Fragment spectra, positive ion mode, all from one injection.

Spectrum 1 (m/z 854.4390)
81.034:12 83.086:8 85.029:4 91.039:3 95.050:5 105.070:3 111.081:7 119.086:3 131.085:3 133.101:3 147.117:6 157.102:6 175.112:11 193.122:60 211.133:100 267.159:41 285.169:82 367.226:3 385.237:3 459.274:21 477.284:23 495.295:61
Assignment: Ion formula probably C39H68NO19+. Observed at 5.5 min.
Assigned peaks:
  81.034: C5H5O+
  83.086: C6H11+
  95.050: C6H7O+
  111.081: C7H11O+
  147.117: C11H15+
  157.102: C12H13+
  175.112: C12H15O+
  193.122: C12H17O2+
  211.133: C12H19O3+
  267.159: C15H23O4+
  285.169: C15H25O5+
  459.274: C27H39O6+
  477.284: C27H41O7+
  495.295: C27H43O8+

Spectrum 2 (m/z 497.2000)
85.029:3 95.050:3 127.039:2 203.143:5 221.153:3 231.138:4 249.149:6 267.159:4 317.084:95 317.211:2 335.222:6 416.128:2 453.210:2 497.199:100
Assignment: Ion formula probably C22H34NaO11+. Observed at 5.6 min.
Assigned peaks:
  203.143: C14H19O+
  249.149: C15H21O3+
  267.159: C15H23O4+
  317.084: C11H18NaO9+
  335.222: C20H31O4+
  497.199: C22H34NaO11+ (precursor)

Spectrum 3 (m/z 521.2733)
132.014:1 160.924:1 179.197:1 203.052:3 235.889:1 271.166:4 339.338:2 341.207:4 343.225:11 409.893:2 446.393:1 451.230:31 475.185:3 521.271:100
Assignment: Ion C26H42NaO9+, likely [M+Na]+ of C26H42O9; structure open. Observed at 5.7 min.
Assigned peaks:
  203.052: C6H12NaO6+
  271.166: C16H24NaO2+
  343.225: C20H32NaO3+
  451.230: C22H36NaO8+ (loss of C4H6O)
  521.271: C26H42NaO9+ (precursor)

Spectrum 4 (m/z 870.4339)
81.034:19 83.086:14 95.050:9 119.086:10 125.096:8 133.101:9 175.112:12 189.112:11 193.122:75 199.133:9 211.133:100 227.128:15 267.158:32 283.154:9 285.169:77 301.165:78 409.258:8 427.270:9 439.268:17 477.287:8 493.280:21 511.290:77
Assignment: Ion formula probably C39H68NO20+. Observed at 5.7 min.
Assigned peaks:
  81.034: C5H5O+
  83.086: C6H11+
  95.050: C6H7O+
  119.086: C9H11+
  125.096: C8H13O+
  133.101: C10H13+
  175.112: C12H15O+
  189.112: C9H17O4+
  193.122: C12H17O2+
  199.133: C11H19O3+
  211.133: C12H19O3+
  227.128: C12H19O4+
  283.154: C15H23O5+
  285.169: C15H25O5+
  301.165: C15H25O6+
  409.258: C23H37O6+
  427.270: C23H39O7+
  439.268: C24H39O7+
  493.280: C27H41O8+
  511.290: C27H43O9+

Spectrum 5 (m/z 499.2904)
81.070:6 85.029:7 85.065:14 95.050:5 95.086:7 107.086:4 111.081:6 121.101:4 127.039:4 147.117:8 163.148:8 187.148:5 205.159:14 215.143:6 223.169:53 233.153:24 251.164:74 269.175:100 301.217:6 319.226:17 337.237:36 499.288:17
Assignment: Ion formula probably C26H43O9+. Observed at 5.7 min.
Assigned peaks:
  81.070: C6H9+
  85.029: C4H5O2+
  85.065: C5H9O+
  95.050: C6H7O+
  95.086: C7H11+
  107.086: C8H11+
  111.081: C7H11O+
  121.101: C9H13+
  127.039: C6H7O3+
  147.117: C11H15+
  163.148: C12H19+
  187.148: C14H19+
  205.159: C14H21O+
  215.143: C15H19O+
  223.169: C14H23O2+
  233.153: C15H21O2+
  251.164: C15H23O3+
  269.175: C15H25O4+
  301.217: C20H29O2+
  319.226: C20H31O3+
  337.237: C20H33O4+
  499.288: C26H43O9+ (precursor)

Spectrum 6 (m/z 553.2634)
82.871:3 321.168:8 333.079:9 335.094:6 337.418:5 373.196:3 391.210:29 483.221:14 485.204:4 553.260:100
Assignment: Ion formula probably C26H42NaO11+. This scan alone may not settle the call. Observed at 5.7 min.
Assigned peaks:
  321.168: C16H26NaO5+
  333.079: C11H18NaO10+
  335.094: C11H20NaO10+
  391.210: C20H32NaO6+
  553.260: C26H42NaO11+ (precursor)

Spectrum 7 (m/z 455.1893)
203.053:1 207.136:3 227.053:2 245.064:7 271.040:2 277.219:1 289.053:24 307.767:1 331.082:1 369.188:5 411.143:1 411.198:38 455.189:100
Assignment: Ion C20H32NaO10+, likely [M+Na]+ of C20H32O10; structure open. Observed at 5.7 min.
Assigned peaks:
  207.136: C11H20NaO2+
  227.053: C8H12NaO6+
  245.064: C8H14NaO7+
  289.053: C9H14NaO9+
  369.188: C17H30NaO7+ (loss of C3H2O3)
  411.198: C19H32NaO8+ (loss of CO2)
  455.189: C20H32NaO10+ (precursor)

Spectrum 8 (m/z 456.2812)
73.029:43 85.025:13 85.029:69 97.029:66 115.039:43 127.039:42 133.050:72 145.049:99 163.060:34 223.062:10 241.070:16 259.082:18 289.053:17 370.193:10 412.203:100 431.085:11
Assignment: Ion C20H42NO10+, likely [M+NH4]+ of C20H38O10; structure open. Observed at 5.7 min.
Candidates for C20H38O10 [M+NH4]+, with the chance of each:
  CCCCCCCCCOC1OC(COC2OCC(O)C(O)C2O)C(O)C(O)C1O (in silico): 17%
  CCCCCCCCOC1OC(COC2OC(C)C(O)C(O)C2O)C(O)C(O)C1O: 3%
  not listed: 80%
Assigned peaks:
  73.029: C3H5O2+
  85.029: C4H5O2+
  97.029: C5H5O2+
  115.039: C5H7O3+
  127.039: C6H7O3+
  133.050: C5H9O4+
  145.049: C6H9O4+
  163.060: C6H11O5+
  241.070: C11H13O6+

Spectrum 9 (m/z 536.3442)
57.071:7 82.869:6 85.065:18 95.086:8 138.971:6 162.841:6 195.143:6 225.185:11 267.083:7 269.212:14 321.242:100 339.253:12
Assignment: Fragments with one fitting formula: 95.086 C7H11+, 85.065 C5H9O+, 57.071 C4H9+. Formula: undetermined. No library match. Observed at 5.7 min.

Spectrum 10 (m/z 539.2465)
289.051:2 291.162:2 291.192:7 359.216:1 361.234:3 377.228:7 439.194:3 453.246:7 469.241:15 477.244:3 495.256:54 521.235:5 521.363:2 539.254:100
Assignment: Mass differences fit H2O to 521.235, CO2 to 495.256, C3H2O3 to 453.246. Ranked ion formulas (unconfirmed): C22H39N2O13+ (score 0.11, explains 89%). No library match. Observed at 5.8 min.

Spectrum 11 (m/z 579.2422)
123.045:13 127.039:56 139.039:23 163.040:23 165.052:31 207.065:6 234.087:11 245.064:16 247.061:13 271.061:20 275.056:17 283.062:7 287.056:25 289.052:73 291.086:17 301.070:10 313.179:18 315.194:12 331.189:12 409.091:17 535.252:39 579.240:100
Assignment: Mass differences fit CO2 to 535.252. Fragments with one fitting formula: 139.039 C7H7O3+, 127.039 C6H7O3+, 123.045 C7H7O2+. Formula: undetermined. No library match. Observed at 5.8 min.

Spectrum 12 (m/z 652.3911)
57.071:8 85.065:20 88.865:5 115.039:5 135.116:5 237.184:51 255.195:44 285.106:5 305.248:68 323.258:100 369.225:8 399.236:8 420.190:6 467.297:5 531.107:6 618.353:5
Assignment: Ion formula probably C31H58NO13+. Observed at 5.9 min.
Candidates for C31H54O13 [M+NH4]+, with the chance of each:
  C=CC(C)(O)CCC1C(C)(OC2OCC(O)C(O)C2O)CCC2C(C)(CO)C(OC3OC(CO)C(O)C(O)C3O)CCC12C: 14%
  not listed: 86%
Assigned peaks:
  57.071: C4H9+
  85.065: C5H9O+
  115.039: C5H7O3+
  135.116: C10H15+
  237.184: C15H25O2+
  255.195: C15H27O3+
  305.248: C20H33O2+
  323.258: C20H35O3+

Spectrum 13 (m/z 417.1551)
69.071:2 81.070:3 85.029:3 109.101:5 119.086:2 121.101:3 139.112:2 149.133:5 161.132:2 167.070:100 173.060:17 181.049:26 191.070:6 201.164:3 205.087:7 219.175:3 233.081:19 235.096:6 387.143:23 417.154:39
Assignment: Tentatively Ciwujiatone, COc1cc(C(=O)C2COC(c3cc(OC)c(O)c(OC)c3)C2CO)cc(OC)c1O (C22H26O9, [M+H-H2O]+). Observed at 5.9 min.
Candidates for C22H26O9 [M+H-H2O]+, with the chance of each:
  Ciwujiatone, COc1cc(C(=O)C2COC(c3cc(OC)c(O)c(OC)c3)C2CO)cc(OC)c1O: 57%
  COc1cc(C2OCC3C2COC3(O)c2cc(OC)c(O)c(OC)c2)cc(OC)c1O (in silico): 3%
  not listed: 40%
Assigned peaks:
  109.101: C8H13+
  149.133: C11H17+
  167.070: C9H11O3+
  173.060: C11H9O2+
  181.049: C9H9O4+
  191.070: C11H11O3+
  205.087: C12H13O3+
  233.081: C13H13O4+
  235.096: C13H15O4+
  387.143: C21H23O7+ (loss of CH2O)
  417.154: C22H25O8+ (precursor)

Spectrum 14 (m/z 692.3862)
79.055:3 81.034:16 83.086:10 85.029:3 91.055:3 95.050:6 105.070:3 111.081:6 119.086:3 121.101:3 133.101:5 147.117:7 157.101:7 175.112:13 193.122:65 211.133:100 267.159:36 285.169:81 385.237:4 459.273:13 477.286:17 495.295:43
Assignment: Likely the lipid MGDG 24:4;O4 (C33H54O14, [M+NH4]+). Observed at 5.9 min.
Assigned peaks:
  81.034: C5H5O+
  83.086: C6H11+
  95.050: C6H7O+
  111.081: C7H11O+
  133.101: C10H13+
  147.117: C11H15+
  157.101: C12H13+
  175.112: C12H15O+
  193.122: C12H17O2+
  211.133: C12H19O3+
  267.159: C15H23O4+
  285.169: C15H25O5+
  495.295: C27H43O8+

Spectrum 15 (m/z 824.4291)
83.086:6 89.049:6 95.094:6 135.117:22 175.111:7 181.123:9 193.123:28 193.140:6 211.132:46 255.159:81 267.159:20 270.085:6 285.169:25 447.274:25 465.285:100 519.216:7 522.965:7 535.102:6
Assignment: Ion formula probably C38H66NO18+. Observed at 6.0 min.
Assigned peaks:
  83.086: C6H11+
  135.117: C10H15+
  175.111: C12H15O+
  181.123: C11H17O2+
  193.123: C12H17O2+
  211.132: C12H19O3+
  255.159: C14H23O4+
  267.159: C15H23O4+
  285.169: C15H25O5+
  447.274: C26H39O6+
  465.285: C26H41O7+

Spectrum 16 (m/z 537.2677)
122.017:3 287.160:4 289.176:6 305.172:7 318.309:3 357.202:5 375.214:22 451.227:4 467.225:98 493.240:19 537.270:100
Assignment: Ion formula probably C26H42NaO10+. Observed at 6.1 min.
Assigned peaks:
  305.172: C16H26NaO4+
  375.214: C20H32NaO5+
  467.225: C22H36NaO9+ (loss of C4H6O)
  493.240: C24H38NaO9+ (loss of C2H4O)
  537.270: C26H42NaO10+ (precursor)

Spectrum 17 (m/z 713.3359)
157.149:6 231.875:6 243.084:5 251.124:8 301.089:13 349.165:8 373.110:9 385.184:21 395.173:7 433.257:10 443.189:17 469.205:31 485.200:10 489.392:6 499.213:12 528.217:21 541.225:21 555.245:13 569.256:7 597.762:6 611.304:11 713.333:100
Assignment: Ion C33H54NaO15+, likely [M+Na]+ of C33H54O15; structure open. Another ion of the same compound would help confirm this. Observed at 6.1 min.
Assigned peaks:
  243.084: C9H16NaO6+
  301.089: C11H18NaO8+
  349.165: C19H25O6+
  373.110: C14H22NaO10+
  385.184: C17H30NaO8+
  443.189: C19H32NaO10+
  469.205: C21H34NaO10+
  485.200: C21H34NaO11+
  528.217: C23H37NaO12+•
  541.225: C24H38NaO12+
  555.245: C27H39O12+
  569.256: C26H42NaO12+
  611.304: C29H48NaO12+
  713.333: C33H54NaO15+ (precursor)

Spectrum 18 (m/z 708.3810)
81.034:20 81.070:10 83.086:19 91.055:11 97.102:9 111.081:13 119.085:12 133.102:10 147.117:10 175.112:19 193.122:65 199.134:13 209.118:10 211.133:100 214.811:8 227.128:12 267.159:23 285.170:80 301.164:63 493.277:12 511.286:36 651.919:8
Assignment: Ion C33H58NO15+, likely [M+NH4]+ of C33H54O15; structure open. Observed at 6.1 min.
Assigned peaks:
  81.034: C5H5O+
  81.070: C6H9+
  83.086: C6H11+
  91.055: C7H7+
  97.102: C7H13+
  111.081: C7H11O+
  119.085: C9H11+
  133.102: C10H13+
  147.117: C11H15+
  175.112: C12H15O+
  193.122: C12H17O2+
  199.134: C11H19O3+
  209.118: C12H17O3+
  211.133: C12H19O3+
  227.128: C12H19O4+
  267.159: C15H23O4+
  285.170: C15H25O5+
  301.164: C15H25O6+

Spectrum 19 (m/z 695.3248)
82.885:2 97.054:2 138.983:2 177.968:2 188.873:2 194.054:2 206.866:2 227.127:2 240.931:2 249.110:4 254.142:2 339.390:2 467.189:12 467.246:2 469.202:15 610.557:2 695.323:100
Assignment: The ion is C33H52NaO14+. Another ion of the same compound would help confirm this. Observed at 6.2 min.

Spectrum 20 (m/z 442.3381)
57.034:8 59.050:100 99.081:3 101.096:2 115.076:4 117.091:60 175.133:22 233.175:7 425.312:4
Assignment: Likely PPG (7), CC(O)COC(C)COC(C)COC(C)COC(C)COC(C)COC(C)CO (C21H44O8, [M+NH4]+). Observed at 6.2 min.
Candidates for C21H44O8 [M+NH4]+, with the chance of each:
  PPG (7), CC(O)COC(C)COC(C)COC(C)COC(C)COC(C)COC(C)CO: 86%
  CC(O)COCC(C)OCC(C)OCC(C)OCC(C)OCC(C)OCC(C)O: 3%
  not listed: 11%
Assigned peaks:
  57.034: C3H5O+
  59.050: C3H7O+
  115.076: C6H11O2+
  117.091: C6H13O2+
  175.133: C9H19O3+
  233.175: C12H25O4+
  425.312: C21H45O8+ (loss of NH3)

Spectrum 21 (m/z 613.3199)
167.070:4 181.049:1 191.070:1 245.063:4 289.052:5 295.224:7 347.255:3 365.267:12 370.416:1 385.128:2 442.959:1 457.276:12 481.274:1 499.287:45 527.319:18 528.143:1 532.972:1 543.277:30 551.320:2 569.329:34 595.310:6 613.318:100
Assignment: Mass differences fit H2O to 595.310, CO2 to 569.329, C3H2O3 to 527.319. Ranked ion formulas (unconfirmed): C29H50NaO12+ (score 0.19, explains 87%). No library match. Observed at 6.3 min.

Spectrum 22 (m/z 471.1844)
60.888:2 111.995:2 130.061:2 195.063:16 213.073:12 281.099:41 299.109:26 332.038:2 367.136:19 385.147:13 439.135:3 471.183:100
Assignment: Likely CC(O)CC(=O)OC(C)CC(=O)OC(C)CC(=O)OC(C)CC(=O)OC(C)CC(=O)O (C20H32O11, [M+Na]+). Observed at 6.3 min.
Candidates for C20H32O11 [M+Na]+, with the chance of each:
  CC(O)CC(=O)OC(C)CC(=O)OC(C)CC(=O)OC(C)CC(=O)OC(C)CC(=O)O: 78%
  not listed: 22%
Assigned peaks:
  195.063: C8H12NaO4+
  213.073: C8H14NaO5+
  281.099: C12H18NaO6+
  299.109: C12H20NaO7+
  367.136: C16H24NaO8+
  385.147: C16H26NaO9+ (loss of C4H6O2)
  471.183: C20H32NaO11+ (precursor)

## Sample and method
Organism: Persea americana
Mass spectrometer: Orbitrap Fusion
Setting: botanical garden, adult live plants
Material: leaf
Project: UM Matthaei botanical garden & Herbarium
